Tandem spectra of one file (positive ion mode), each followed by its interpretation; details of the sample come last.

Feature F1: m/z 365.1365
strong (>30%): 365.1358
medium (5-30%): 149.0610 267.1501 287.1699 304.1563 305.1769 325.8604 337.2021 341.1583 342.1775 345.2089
Tentative composition C20H22NaO5+. This ion alone may not settle the call. tR 2.5 min.

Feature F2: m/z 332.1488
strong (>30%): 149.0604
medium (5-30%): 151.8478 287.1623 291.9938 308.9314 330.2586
Tentative composition C18H22NO5+. tR 1.5 min.
Peak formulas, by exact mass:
- m/z 149.0604 C9H9O2+

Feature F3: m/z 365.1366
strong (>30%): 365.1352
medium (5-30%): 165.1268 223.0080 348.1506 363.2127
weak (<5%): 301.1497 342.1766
Tentative composition C20H22NaO5+. This ion alone may not settle the call. tR 2.0 min.

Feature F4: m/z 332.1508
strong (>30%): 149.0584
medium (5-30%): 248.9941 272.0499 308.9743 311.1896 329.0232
Tentative composition C18H22NO5+. This scan alone may not settle the call. tR 3.7 min.
Peak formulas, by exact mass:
- m/z 149.0584 C9H9O2+

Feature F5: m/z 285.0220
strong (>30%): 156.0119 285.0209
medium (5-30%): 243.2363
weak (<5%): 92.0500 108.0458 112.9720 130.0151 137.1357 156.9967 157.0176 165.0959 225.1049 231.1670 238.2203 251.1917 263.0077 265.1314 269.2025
[M+H]+ of C10H9ClN4O2S; a weak lead is Sulfaclozine, Nc1ccc(S(=O)(=O)Nc2cncc(Cl)n2)cc1 or something close to it. Class: Benzene and substituted derivatives. This scan alone may not settle the call. tR 2.8 min.
Peak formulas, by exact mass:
- m/z 92.0500 C6H6N+
- m/z 130.0151 C4H5ClN3+
- m/z 156.0119 C6H6NO2S+
- m/z 285.0209 C10H10ClN4O2S+ (precursor)
Ranked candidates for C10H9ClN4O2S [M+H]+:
- Sulfachloropyridazine, Nc1ccc(S(=O)(=O)Nc2ccc(Cl)nn2)cc1, p=0.30
- Sulfaclozine, Nc1ccc(S(=O)(=O)Nc2cncc(Cl)n2)cc1, p=0.30
- sulfachlorpyrazine, Nc1ccc(S(=O)(=O)Nc2cnc(Cl)cn2)cc1, p=0.03
- none of these, p=0.37

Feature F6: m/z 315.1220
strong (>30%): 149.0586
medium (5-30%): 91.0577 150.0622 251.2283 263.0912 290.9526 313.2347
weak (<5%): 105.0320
Ion C18H19O5+, likely [M+H]+ of C18H18O5; structure open. tR 3.2 min.
Peak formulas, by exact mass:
- m/z 149.0586 C9H9O2+
- m/z 263.0912 C14H15O5+ loss of C4H4
Ranked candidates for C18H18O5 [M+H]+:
- Diethylene glycol dibenzoate, O=C(OCCOCCOC(=O)c1ccccc1)c1ccccc1, p=0.20
- none of these, p=0.80

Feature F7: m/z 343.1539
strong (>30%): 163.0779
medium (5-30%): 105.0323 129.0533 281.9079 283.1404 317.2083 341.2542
[M+H]+ of C20H22O5, probably Di(propylene glycol) dibenzoate, CC(COCC(C)OC(=O)c1ccccc1)OC(=O)c1ccccc1. Some main peaks are unassigned, so the spectrum may be mixed. tR 1.1 min.

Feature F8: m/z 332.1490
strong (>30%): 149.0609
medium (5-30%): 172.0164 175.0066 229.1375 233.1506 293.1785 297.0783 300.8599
Tentative composition C18H22NO5+. This scan alone may not settle the call. tR 1.6 min.

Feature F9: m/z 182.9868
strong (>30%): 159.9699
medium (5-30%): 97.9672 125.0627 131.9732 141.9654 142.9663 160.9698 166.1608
Likely inorganic or metal-containing ion. tR 1.9 min.

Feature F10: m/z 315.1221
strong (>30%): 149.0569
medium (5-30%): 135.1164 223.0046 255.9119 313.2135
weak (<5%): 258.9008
Tentative composition C18H19O5+. This scan alone may not settle the call. Some main peaks are unassigned, so the spectrum may be mixed. tR 3.2 min.

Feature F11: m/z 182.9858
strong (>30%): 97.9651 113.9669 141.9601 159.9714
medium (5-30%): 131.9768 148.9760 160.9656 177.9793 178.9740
Likely inorganic or metal-containing ion. tR 2.3 min.

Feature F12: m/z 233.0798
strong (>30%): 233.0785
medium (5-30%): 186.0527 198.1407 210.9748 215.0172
Tentative composition C11H14NaO4+. This scan alone may not settle the call. tR 2.1 min.

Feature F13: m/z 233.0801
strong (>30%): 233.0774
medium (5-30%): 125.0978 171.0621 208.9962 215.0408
Tentative composition C11H14NaO4+. This scan alone may not settle the call. tR 2.0 min.

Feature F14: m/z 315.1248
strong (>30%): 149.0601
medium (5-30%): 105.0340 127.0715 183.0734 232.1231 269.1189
Tentative composition C18H19O5+. This scan alone may not settle the call. tR 3.8 min.
Peak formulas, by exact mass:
- m/z 105.0340 C7H5O+
- m/z 149.0601 C9H9O2+
- m/z 269.1189 C17H17O3+ loss of CH2O2

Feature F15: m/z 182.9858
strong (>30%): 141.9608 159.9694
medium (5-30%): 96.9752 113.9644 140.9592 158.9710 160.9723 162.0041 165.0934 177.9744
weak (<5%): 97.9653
Likely inorganic or metal-containing ion. tR 1.5 min.

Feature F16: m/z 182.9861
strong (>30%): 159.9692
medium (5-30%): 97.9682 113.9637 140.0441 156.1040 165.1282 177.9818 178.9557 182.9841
Likely inorganic or metal-containing ion. tR 2.6 min.

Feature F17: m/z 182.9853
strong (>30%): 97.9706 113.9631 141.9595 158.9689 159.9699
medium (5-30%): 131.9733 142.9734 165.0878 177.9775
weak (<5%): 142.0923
Likely inorganic or metal-containing ion. tR 2.1 min.

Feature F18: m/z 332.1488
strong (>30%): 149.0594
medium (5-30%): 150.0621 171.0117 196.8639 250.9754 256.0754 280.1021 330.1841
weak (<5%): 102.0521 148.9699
Tentative composition C18H22NO5+. tR 1.6 min.
Peak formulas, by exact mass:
- m/z 149.0594 C9H9O2+

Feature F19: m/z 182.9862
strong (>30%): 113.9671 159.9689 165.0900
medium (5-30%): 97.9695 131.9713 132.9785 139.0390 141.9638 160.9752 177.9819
Likely inorganic or metal-containing ion. tR 1.8 min.

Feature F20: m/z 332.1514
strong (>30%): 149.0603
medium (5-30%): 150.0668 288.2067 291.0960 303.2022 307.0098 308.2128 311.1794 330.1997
Tentative composition C18H22NO5+. This scan alone may not settle the call. tR 2.9 min.
Peak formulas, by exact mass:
- m/z 149.0603 C9H9O2+

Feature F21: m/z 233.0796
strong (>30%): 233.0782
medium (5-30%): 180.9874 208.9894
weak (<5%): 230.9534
Tentative composition C11H14NaO4+. This scan alone may not settle the call. tR 2.0 min.

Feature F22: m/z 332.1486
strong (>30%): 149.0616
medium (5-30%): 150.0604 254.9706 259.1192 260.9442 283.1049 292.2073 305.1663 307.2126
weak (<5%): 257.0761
Tentative composition C18H22NO5+. Some main peaks are unassigned, so the spectrum may be mixed. tR 2.9 min.

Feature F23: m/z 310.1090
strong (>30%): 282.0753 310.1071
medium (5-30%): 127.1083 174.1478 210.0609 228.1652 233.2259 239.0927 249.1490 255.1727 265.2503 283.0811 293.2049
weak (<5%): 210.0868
Ion C18H16NO4+, likely [M+H]+ of C18H15NO4; structure open. This scan alone may not settle the call. tR 2.5 min.
Peak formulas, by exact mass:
- m/z 282.0753 C16H12NO4+ loss of C2H4
- m/z 310.1071 C18H16NO4+ (precursor)
Ranked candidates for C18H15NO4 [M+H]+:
- ethyl 4-(1,3-dioxo-4H-isoquinolin-2-yl)benzoate, CCOC(=O)c1ccc(N2C(=O)Cc3ccccc3C2=O)cc1, p=0.09
- ethyl 2-(4-methylphenyl)-1,3-dioxoisoindole-5-carboxylate, CCOC(=O)c1ccc2c(c1)C(=O)N(c1ccc(C)cc1)C2=O, p=0.03
- none of these, p=0.88

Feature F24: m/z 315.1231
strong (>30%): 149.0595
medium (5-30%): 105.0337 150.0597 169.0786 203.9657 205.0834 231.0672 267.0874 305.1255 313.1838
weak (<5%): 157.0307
[M+H]+ of C18H18O5; a weak lead is Diethylene glycol dibenzoate, O=C(OCCOCCOC(=O)c1ccccc1)c1ccccc1 or something close to it. This scan alone may not settle the call. tR 2.7 min.
Peak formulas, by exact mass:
- m/z 105.0337 C7H5O+
- m/z 149.0595 C9H9O2+
Ranked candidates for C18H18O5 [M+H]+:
- Diethylene glycol dibenzoate, O=C(OCCOCCOC(=O)c1ccccc1)c1ccccc1, p=0.34
- none of these, p=0.66

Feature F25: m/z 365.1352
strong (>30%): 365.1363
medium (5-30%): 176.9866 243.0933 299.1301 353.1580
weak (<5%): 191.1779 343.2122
Tentative composition C20H22NaO5+. This ion alone may not settle the call. tR 1.4 min.

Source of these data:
MS platform: maXis
Preparation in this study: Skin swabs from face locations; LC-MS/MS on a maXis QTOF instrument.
This injection: run type: pooled QC
Study: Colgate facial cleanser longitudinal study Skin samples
Tags: Facial cleanser, skin, temporal
